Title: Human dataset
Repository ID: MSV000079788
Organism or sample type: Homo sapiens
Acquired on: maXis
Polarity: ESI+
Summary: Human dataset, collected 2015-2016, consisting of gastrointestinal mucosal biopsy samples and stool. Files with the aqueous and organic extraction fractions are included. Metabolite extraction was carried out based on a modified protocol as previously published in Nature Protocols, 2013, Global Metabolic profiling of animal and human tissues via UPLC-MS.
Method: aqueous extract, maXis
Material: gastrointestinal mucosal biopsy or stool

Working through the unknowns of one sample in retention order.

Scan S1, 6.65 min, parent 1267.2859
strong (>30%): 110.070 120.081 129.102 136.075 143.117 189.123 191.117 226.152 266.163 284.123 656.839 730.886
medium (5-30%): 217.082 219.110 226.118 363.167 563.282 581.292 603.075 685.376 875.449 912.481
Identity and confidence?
Small ions: 120.081 C8H10N+, 110.070 C5H8N3+.

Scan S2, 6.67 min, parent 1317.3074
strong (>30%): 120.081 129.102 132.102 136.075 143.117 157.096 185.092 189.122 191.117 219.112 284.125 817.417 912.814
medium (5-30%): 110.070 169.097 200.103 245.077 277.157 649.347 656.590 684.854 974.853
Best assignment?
Small ions: 132.102 C6H14NO2+, 120.081 C8H10N+, 110.070 C5H8N3+.

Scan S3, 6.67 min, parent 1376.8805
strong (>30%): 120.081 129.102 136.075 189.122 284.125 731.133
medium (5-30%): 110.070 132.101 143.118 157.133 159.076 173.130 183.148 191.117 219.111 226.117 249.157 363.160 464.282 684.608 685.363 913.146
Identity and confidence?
Small ions: 159.076 C6H11N2O3+, 157.133 C8H17N2O+, 143.118 C7H15N2O+, 120.081 C8H10N+, 110.070 C5H8N3+.

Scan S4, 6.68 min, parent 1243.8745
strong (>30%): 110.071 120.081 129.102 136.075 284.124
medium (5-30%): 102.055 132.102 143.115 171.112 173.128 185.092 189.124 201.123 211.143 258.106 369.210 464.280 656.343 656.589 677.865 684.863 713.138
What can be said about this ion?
Small ions: 132.102 C6H14NO2+, 120.081 C8H10N+, 102.055 C4H8NO2+.

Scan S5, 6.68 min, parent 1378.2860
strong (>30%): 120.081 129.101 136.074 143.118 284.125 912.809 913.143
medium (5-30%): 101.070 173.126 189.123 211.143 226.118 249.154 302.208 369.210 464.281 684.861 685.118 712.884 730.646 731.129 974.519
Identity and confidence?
Small ions: 143.118 C7H15N2O+, 120.081 C8H10N+, 101.070 C4H9N2O+.

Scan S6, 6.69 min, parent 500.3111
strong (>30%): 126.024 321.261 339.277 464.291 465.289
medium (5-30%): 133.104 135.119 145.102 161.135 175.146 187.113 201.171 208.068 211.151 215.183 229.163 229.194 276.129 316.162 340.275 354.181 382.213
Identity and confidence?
Precursor loses 2 H2O to 464.291.

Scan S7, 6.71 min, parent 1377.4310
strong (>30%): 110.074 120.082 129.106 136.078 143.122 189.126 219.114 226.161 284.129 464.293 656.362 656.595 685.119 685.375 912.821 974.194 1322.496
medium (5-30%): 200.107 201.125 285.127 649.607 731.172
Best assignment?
Tentative composition C60H83Cl4F2N10O12S2+.

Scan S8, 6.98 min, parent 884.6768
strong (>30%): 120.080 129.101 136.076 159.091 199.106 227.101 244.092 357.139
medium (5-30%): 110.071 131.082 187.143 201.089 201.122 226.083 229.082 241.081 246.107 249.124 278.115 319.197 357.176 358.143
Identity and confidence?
Small ions: 159.091 C10H11N2+, 136.076 C8H10NO+, 120.080 C8H10N+.

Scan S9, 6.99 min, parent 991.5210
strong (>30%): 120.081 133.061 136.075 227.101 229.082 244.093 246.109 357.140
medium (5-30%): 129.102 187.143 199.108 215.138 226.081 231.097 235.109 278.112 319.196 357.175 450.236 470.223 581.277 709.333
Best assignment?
Small ions: 120.081 C8H10N+.

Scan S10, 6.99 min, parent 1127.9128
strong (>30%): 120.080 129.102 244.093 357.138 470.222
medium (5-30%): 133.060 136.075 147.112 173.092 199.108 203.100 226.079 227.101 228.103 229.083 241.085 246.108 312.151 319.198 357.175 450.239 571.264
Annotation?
Tentative composition C68H123N2O10+.
Candidates for C68H119NO10 [M+NH4]+, with the chance of each: CCCCCC=CCC=CCC=CCCCCCCCCCCC(=O)OC1C(OCC(NC(=O)C(O)CCCCCC=CCC=CCC=CCCCCC)C(O)C=CCCCCCCCCCCCCC)OC(CO)C(O)C1O, p=0.05 | CCCCCC=CCC=CCC=CCCCCCCCCCCCCC(=O)OC1C(OCC(NC(=O)C(O)CCCCCC=CCC=CCC=CCCCCC)C(O)C=CCCCCCCCCCCC)OC(CO)C(O)C1O, p=0.05 | CCC=CCC=CCC=CCCCCCC(O)C(=O)NC(COC1OC(CO)C(O)C(O)C1OC(=O)CCCCCCCCCCCCCCC=CCC=CCC=CCCCCC)C(O)C=CCCCCCCCCCCCC, p=0.04 | other, p=0.86

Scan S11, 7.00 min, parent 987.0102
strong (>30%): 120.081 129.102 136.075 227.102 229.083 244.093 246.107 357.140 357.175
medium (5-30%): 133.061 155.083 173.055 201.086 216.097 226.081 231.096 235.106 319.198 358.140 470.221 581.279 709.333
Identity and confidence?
Small ions: 173.055 C6H9N2O4+, 120.081 C8H10N+.

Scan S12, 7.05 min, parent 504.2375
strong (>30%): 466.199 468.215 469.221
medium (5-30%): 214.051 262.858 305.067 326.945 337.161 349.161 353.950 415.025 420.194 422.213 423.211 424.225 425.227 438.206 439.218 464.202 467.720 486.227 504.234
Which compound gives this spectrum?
Precursor loses H2O to 486.227, 2 H2O to 468.215. Formula candidates: C22H38N3O8S+, score 0.09.

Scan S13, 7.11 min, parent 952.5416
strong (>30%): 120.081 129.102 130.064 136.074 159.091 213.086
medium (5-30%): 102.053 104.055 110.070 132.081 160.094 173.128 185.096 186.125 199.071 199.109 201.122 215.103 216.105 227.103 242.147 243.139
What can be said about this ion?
Small ions: 132.081 C9H10N+, 130.064 C9H8N+, 120.081 C8H10N+.

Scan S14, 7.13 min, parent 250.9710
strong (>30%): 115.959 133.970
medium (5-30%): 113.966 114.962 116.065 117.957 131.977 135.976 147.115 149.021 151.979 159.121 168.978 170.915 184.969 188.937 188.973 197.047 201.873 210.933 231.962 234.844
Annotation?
Reads as inorganic or metal-containing ion.

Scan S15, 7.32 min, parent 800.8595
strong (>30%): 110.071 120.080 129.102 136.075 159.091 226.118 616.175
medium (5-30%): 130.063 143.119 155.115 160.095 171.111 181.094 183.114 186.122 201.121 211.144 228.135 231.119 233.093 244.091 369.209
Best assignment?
Small ions: 159.091 C10H11N2+, 136.075 C8H10NO+, 120.080 C8H10N+, 110.071 C5H8N3+.

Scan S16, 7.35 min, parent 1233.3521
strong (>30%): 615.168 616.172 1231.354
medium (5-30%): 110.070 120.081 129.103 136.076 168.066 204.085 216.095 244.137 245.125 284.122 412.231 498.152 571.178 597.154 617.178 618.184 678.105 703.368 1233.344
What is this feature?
Small ions: 136.076 C8H10NO+, 120.081 C8H10N+, 110.070 C5H8N3+.

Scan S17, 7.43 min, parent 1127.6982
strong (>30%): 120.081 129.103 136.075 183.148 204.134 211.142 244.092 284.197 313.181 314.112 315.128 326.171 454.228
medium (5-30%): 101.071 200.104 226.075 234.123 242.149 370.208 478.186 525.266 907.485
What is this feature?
Small ions: 120.081 C8H10N+, 101.071 C4H9N2O+.

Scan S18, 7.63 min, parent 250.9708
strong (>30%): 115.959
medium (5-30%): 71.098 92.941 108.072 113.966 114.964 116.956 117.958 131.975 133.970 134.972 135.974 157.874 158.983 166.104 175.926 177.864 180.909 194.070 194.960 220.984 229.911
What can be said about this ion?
Reads as inorganic or metal-containing ion.

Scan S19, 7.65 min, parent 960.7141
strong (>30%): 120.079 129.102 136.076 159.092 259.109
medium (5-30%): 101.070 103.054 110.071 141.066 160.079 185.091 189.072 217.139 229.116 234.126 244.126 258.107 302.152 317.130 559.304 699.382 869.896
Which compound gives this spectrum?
Small ions: 136.076 C8H10NO+, 120.079 C8H10N+, 103.054 C8H7+, 101.070 C4H9N2O+.

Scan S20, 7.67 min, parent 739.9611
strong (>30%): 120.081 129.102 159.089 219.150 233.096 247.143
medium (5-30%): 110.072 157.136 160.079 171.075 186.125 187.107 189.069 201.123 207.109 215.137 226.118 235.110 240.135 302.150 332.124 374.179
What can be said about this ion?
Small ions: 171.075 C7H11N2O3+, 120.081 C8H10N+.

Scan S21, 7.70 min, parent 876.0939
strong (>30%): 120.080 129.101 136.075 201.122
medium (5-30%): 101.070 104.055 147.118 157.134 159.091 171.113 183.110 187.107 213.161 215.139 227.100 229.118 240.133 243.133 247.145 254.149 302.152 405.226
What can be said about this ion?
Small ions: 159.091 C10H11N2+, 120.080 C8H10N+, 101.070 C4H9N2O+.

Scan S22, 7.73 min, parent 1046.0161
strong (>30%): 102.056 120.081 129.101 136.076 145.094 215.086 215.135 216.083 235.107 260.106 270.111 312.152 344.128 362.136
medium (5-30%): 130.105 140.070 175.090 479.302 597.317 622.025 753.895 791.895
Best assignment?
Small ions: 140.070 C7H10NO2+, 136.076 C8H10NO+.
